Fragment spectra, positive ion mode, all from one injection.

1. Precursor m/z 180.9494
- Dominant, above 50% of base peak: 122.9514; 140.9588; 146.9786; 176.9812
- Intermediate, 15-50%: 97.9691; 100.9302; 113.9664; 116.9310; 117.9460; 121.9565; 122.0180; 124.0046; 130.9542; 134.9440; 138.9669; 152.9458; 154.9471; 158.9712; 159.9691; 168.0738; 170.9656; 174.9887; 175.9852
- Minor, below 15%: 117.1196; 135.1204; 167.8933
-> Likely inorganic or metal-containing ion. Elutes at 2.9 min.

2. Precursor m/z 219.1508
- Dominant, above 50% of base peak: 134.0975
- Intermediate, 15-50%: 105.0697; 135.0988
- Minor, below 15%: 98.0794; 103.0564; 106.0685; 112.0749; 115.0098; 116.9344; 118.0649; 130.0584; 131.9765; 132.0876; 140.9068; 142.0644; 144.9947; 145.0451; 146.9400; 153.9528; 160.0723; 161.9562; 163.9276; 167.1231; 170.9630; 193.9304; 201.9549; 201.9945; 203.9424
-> Ion C13H19N2O+, likely [M+H]+ of C13H18N2O; structure open. Elutes at 3.1 min.
Peaks: 105.0697 C8H9+ (loss of C5H10N2O); 118.0649 C8H8N+ (loss of C5H11NO); 134.0975 C9H12N+ (loss of C4H7NO)

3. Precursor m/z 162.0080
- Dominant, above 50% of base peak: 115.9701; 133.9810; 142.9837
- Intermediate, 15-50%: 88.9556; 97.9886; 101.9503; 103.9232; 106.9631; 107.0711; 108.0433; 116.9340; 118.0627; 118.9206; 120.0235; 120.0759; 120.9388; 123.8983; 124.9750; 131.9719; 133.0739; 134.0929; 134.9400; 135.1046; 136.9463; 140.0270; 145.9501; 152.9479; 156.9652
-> Likely inorganic or metal-containing ion. Elutes at 3.1 min.

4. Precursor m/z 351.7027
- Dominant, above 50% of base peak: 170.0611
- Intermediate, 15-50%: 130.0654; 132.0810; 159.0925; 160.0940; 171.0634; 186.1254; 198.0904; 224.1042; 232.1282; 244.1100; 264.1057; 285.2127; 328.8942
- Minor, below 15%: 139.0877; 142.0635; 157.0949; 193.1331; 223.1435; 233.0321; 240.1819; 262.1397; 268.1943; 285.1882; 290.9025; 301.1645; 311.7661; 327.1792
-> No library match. Formula: undetermined. Elutes at 3.2 min.

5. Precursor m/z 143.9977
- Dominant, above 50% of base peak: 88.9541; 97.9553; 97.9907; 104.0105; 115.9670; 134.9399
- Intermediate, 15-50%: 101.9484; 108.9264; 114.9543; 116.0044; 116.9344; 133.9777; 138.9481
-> Likely inorganic or metal-containing ion. Elutes at 3.2 min.

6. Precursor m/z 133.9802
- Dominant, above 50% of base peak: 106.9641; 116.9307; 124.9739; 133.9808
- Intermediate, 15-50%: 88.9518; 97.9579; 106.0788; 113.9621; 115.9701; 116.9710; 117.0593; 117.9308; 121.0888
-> Likely inorganic or metal-containing ion. Elutes at 3.2 min.

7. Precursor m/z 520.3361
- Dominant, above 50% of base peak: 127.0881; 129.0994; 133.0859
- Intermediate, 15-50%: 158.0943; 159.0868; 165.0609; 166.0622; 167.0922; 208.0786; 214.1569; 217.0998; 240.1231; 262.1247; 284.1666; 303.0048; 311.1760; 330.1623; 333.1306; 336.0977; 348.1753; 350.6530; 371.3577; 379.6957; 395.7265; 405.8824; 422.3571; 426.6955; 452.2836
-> Best ion formula, uncertain: C22H50NO12+. A better scan would help confirm this. Elutes at 3.3 min.

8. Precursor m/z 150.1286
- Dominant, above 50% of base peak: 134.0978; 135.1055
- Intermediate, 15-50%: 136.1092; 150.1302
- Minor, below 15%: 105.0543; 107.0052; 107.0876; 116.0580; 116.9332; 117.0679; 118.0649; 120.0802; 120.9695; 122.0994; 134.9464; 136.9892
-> Composition C10H16N+; not identified further. A better scan would help confirm this. Elutes at 3.3 min.
Peaks: 134.0978 C9H12N+ (loss of CH4); 135.1055 C9H13N+•; 150.1302 C10H16N+ (precursor)

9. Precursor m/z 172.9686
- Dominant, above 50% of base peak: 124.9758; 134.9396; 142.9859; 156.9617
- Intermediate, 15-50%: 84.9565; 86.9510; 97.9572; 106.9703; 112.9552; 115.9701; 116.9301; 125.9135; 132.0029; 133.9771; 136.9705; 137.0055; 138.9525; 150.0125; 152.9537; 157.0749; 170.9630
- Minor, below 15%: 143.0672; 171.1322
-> Likely inorganic or metal-containing ion. Elutes at 3.4 min.

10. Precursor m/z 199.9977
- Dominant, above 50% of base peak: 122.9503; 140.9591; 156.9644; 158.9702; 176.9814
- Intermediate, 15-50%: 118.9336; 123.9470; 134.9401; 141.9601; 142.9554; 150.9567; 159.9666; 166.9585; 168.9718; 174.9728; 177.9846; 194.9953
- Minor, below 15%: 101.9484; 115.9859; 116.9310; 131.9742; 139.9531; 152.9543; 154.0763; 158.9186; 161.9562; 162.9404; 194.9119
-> Likely inorganic or metal-containing ion. Elutes at 3.4 min.

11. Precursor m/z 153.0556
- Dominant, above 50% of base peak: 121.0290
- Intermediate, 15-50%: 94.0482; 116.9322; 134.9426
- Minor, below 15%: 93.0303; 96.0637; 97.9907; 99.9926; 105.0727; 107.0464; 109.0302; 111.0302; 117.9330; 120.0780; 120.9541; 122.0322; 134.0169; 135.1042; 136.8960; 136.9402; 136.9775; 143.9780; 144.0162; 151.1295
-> Ion C8H9O3+, likely [M+H]+ of C8H8O3; structure open. Much of the strong signal is not assigned to this ion. Elutes at 3.5 min.

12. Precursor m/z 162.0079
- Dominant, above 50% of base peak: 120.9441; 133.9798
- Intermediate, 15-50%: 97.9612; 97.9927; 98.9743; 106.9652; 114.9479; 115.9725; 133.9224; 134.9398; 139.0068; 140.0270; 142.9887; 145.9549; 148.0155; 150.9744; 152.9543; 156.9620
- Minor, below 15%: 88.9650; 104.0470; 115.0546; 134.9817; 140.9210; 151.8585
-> Likely inorganic or metal-containing ion. Elutes at 3.6 min.

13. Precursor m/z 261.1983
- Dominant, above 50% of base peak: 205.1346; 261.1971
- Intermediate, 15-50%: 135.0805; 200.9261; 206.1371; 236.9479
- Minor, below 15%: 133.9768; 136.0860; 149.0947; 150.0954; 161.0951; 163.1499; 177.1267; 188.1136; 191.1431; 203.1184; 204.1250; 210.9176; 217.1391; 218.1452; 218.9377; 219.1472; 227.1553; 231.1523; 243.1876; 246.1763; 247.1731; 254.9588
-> Tentatively Oxymetazoline, Cc1cc(C(C)(C)C)c(O)c(C)c1CC1=NCCN1 (C16H24N2O, [M+H]+). Elutes at 4.0 min.
Structure candidates for C16H24N2O [M+H]+, most likely first: Oxymetazoline, Cc1cc(C(C)(C)C)c(O)c(C)c1CC1=NCCN1 (0.62); other (0.38)
Peaks: 135.0805 C9H11O+ (loss of C7H14N2); 163.1499 C12H19+ (loss of C4H6N2O); 191.1431 C13H19O+ (loss of C3H6N2); 203.1184 C12H15N2O+ (loss of C4H10); 205.1346 C12H17N2O+ (loss of C4H8); 227.1553 C15H19N2+ (loss of CH6O); 243.1876 C16H23N2+ (loss of H2O); 261.1971 C16H25N2O+ (precursor)

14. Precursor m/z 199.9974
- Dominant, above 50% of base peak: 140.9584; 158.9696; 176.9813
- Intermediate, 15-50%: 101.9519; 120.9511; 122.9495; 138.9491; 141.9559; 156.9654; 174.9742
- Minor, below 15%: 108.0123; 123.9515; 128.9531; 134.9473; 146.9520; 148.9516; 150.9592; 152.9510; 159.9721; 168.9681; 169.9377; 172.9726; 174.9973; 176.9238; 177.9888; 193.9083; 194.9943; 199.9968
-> Likely inorganic or metal-containing ion. Elutes at 4.5 min.

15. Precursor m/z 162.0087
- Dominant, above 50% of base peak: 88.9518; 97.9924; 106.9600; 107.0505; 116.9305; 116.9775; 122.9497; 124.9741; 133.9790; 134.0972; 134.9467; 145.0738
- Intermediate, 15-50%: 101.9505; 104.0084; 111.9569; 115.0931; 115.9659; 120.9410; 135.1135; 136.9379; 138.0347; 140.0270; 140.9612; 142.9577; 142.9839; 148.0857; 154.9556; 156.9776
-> Likely inorganic or metal-containing ion. Elutes at 4.5 min.

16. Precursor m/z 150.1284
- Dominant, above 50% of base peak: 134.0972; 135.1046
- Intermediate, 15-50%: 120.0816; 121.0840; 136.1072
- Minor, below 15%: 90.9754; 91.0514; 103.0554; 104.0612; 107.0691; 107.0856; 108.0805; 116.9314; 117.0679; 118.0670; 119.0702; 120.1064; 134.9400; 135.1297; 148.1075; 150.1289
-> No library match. Tentative formulas, best first: C10H16N+, score 0.62. Top candidate: [M+H]+ of C10H15N. If C10H16N+: fragments: 134.0972 C9H12N+, 120.0816 C8H10N+, 108.0805 C7H10N+, 107.0856 C8H11+. Elutes at 4.5 min.

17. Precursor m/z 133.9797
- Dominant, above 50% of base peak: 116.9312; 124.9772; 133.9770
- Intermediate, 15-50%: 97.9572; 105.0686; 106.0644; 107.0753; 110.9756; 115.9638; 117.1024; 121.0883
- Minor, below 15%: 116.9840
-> Likely inorganic or metal-containing ion. A better scan would help confirm this. Elutes at 4.5 min.

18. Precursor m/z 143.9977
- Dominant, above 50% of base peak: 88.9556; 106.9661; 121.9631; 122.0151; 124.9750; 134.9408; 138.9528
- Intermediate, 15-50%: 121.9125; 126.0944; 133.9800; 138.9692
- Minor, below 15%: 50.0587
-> Likely inorganic or metal-containing ion. A better scan would help confirm this. Elutes at 4.5 min.

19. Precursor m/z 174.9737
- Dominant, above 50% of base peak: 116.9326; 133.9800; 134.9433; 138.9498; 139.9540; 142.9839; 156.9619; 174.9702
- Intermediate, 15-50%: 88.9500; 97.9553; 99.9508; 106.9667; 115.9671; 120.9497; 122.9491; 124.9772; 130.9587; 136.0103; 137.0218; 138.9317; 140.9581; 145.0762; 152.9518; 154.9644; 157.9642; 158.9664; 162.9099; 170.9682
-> Likely inorganic or metal-containing ion. Elutes at 4.6 min.

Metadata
Species: Homo sapiens
Instrument: maXis
Preparation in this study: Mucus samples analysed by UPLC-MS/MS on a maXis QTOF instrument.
Material: sinus mucus
Study: CF sinusitis samples
